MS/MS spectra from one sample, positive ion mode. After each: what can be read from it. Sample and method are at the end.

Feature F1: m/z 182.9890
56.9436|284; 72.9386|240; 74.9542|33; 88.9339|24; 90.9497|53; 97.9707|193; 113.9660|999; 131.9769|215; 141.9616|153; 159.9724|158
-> Reads as inorganic or metal-containing ion. Observed at 537 s.

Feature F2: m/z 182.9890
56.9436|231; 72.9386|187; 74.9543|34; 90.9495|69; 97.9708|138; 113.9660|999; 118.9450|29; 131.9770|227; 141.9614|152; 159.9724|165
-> Reads as inorganic or metal-containing ion. Observed at 530 s.

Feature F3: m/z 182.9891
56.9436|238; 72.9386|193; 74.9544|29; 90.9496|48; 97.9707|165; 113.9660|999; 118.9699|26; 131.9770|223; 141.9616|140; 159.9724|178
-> Reads as inorganic or metal-containing ion. Observed at 515 s.

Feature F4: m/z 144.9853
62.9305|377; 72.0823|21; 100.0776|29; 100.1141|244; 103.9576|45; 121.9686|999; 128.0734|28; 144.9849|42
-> Reads as inorganic or metal-containing ion. Observed at 499 s.

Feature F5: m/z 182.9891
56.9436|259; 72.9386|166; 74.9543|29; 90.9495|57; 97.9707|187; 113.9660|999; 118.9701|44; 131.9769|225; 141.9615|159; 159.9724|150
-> Reads as inorganic or metal-containing ion. Observed at 499 s.

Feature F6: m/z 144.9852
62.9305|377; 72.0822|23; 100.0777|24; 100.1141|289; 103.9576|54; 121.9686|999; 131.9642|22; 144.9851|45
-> Reads as inorganic or metal-containing ion. Observed at 528 s.

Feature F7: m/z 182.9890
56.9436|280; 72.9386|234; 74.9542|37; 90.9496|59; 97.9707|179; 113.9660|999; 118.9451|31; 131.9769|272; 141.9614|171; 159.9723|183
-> Reads as inorganic or metal-containing ion. Observed at 511 s.

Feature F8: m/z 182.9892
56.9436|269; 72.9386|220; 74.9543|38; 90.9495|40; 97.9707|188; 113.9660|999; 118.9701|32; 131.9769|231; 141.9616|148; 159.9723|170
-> Reads as inorganic or metal-containing ion. Observed at 522 s.

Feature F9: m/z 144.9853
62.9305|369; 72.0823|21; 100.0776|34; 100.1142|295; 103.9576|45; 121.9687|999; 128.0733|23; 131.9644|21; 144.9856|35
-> Reads as inorganic or metal-containing ion. Observed at 517 s.

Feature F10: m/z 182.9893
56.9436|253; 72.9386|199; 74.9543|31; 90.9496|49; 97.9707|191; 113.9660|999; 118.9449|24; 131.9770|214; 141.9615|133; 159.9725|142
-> Reads as inorganic or metal-containing ion. Observed at 545 s.

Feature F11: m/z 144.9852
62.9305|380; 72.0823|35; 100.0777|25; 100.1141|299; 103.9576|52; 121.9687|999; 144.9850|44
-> Reads as inorganic or metal-containing ion. Observed at 536 s.

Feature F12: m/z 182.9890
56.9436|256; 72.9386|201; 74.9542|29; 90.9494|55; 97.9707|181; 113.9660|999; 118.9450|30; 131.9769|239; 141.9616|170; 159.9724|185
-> Reads as inorganic or metal-containing ion. Observed at 541 s.

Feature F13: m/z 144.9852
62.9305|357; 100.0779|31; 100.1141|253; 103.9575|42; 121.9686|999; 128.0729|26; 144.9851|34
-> Reads as inorganic or metal-containing ion. Observed at 510 s.

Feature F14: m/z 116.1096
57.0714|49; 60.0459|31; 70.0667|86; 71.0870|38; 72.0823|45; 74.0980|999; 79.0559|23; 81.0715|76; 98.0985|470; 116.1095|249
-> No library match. Formula: undetermined. Neutral losses: H2O to 98.0985, C2H2O to 74.0980. Observed at 544 s.

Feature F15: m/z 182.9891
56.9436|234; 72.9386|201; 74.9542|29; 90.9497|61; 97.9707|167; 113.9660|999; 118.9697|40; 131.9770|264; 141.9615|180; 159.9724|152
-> Reads as inorganic or metal-containing ion. Observed at 506 s.

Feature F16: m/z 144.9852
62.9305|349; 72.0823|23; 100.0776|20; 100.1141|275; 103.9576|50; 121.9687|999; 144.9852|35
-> Reads as inorganic or metal-containing ion. Observed at 539 s.

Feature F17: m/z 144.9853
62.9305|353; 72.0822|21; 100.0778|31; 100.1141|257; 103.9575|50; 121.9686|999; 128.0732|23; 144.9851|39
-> Reads as inorganic or metal-containing ion. Observed at 514 s.

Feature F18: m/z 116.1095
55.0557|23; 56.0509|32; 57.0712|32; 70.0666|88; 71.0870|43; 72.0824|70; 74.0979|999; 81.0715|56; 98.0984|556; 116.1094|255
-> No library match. Formula: undetermined. Neutral losses: H2O to 98.0984, C2H2O to 74.0979. Observed at 548 s.

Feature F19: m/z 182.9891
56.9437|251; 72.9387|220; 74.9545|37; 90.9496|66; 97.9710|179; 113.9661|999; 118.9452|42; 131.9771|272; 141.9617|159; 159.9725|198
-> Reads as inorganic or metal-containing ion. Observed at 518 s.

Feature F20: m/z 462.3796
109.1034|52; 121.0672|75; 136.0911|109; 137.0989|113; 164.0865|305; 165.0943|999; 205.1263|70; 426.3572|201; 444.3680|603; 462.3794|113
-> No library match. Formula: undetermined. Neutral losses: H2O to 444.3680, 2 H2O to 426.3572. Observed at 525 s.

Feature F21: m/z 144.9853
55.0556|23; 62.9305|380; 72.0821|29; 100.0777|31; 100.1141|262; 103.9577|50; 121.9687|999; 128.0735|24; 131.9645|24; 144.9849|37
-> Reads as inorganic or metal-containing ion. Observed at 502 s.

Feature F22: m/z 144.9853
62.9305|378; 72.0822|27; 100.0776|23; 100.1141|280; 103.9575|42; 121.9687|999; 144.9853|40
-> Reads as inorganic or metal-containing ion. Observed at 524 s.

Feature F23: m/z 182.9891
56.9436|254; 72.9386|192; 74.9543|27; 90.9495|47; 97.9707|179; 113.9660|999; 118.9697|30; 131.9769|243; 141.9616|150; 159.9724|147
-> Reads as inorganic or metal-containing ion. Observed at 502 s.

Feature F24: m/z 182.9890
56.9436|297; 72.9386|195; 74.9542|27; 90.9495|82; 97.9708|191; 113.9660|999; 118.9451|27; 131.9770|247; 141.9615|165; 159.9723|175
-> Reads as inorganic or metal-containing ion. Observed at 526 s.

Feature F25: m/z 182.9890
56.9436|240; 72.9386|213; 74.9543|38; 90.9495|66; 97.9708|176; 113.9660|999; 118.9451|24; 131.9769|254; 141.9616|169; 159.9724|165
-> Reads as inorganic or metal-containing ion. Observed at 533 s.

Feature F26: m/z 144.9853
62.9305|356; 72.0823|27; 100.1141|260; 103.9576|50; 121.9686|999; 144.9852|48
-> Reads as inorganic or metal-containing ion. Observed at 546 s.

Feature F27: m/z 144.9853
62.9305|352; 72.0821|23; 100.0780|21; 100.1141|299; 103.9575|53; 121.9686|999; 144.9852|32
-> Reads as inorganic or metal-containing ion. Observed at 543 s.

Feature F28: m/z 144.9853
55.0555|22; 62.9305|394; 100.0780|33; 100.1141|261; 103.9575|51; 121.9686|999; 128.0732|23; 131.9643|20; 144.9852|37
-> Reads as inorganic or metal-containing ion. Observed at 507 s.

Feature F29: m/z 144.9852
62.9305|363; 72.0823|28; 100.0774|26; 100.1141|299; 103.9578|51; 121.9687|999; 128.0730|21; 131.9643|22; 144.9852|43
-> Reads as inorganic or metal-containing ion. Observed at 532 s.

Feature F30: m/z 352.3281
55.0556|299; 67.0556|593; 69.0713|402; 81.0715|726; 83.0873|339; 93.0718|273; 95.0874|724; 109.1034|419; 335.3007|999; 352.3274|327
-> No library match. Formula: undetermined. Neutral losses: NH3 to 335.3007. Observed at 506 s.

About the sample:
Source: Mus musculus
Instrument: Q Exactive
Study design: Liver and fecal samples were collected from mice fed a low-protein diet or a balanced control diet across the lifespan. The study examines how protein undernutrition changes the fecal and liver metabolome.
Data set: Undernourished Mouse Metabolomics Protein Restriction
